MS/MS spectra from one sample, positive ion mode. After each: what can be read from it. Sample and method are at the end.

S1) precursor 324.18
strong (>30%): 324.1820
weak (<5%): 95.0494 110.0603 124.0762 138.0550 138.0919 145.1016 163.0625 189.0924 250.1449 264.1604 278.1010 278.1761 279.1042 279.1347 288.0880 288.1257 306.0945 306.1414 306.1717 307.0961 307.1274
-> By mass alone: 145.1016 C11H13+, 138.0919 C8H12NO+, 138.0550 C7H8NO2+, 124.0762 C7H10NO+, 110.0603 C6H8NO+, 95.0494 C6H7O+. Eluted at 2.1 min.

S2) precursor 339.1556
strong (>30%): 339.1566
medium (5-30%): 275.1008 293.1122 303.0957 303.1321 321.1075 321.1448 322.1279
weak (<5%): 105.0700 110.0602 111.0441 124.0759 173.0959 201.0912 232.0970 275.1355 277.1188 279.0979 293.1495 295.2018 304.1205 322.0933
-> By mass alone: 124.0759 C7H10NO+, 111.0441 C6H7O2+, 110.0602 C6H8NO+, 105.0700 C8H9+. Eluted at 2.1 min.

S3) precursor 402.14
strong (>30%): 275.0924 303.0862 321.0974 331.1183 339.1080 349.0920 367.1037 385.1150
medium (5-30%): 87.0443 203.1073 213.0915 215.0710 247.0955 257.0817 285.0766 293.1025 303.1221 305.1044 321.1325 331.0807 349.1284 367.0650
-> By mass alone: 87.0443 C4H7O2+. Eluted at 2.2 min.

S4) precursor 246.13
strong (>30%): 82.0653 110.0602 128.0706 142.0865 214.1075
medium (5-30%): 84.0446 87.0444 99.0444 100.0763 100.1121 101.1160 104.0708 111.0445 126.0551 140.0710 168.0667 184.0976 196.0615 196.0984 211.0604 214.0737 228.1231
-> By mass alone: 104.0708 C4H10NO2+, 100.1121 C6H14N+, 82.0653 C5H8N+. Eluted at 2.2 min.

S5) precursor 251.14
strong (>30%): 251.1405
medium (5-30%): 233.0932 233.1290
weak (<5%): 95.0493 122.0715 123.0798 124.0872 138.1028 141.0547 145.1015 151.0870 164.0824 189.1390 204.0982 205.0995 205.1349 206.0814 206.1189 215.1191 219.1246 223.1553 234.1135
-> By mass alone: 151.0870 C8H11N2O+, 145.1015 C11H13+, 141.0547 C7H9O3+, 95.0493 C6H7O+. Eluted at 2.2 min.

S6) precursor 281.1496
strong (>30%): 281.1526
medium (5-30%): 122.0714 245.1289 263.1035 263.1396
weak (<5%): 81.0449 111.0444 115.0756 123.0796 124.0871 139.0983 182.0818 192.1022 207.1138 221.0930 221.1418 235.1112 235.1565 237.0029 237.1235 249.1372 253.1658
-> By mass alone: 139.0983 C6H11N4+, 124.0871 C6H10N3+, 122.0714 C6H8N3+, 115.0756 C6H11O2+, 111.0444 C6H7O2+, 81.0449 C4H5N2+. Eluted at 2.2 min.

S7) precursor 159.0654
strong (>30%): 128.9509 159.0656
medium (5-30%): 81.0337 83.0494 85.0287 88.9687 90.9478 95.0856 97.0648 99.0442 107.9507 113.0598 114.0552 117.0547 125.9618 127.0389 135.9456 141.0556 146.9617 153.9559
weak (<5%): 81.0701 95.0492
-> By mass alone: 127.0389 C6H7O3+, 117.0547 C5H9O3+, 114.0552 C5H8NO2+, 113.0598 C6H9O2+, 99.0442 C5H7O2+, 97.0648 C6H9O+, 95.0492 C6H7O+, 85.0287 C4H5O2+, 83.0494 C5H7O+, 81.0701 C6H9+, 81.0337 C5H5O+. Eluted at 2.2 min.

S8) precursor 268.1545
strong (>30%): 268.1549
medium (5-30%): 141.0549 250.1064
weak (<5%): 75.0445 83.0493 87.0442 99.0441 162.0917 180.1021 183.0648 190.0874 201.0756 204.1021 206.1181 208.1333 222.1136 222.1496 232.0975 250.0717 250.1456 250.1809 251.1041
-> By mass alone: 141.0549 C7H9O3+, 99.0441 C5H7O2+, 87.0442 C4H7O2+, 83.0493 C5H7O+, 75.0445 C3H7O2+. Eluted at 2.1 min.

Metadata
Source given for the study: environmental samples
Mass spectrometer: Q Exactive
Study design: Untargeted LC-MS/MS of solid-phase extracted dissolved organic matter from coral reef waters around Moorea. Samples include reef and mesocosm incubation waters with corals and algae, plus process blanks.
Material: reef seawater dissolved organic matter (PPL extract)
Extract: solid-phase extraction (PPL)
Setting: coral reef, Moorea
Title: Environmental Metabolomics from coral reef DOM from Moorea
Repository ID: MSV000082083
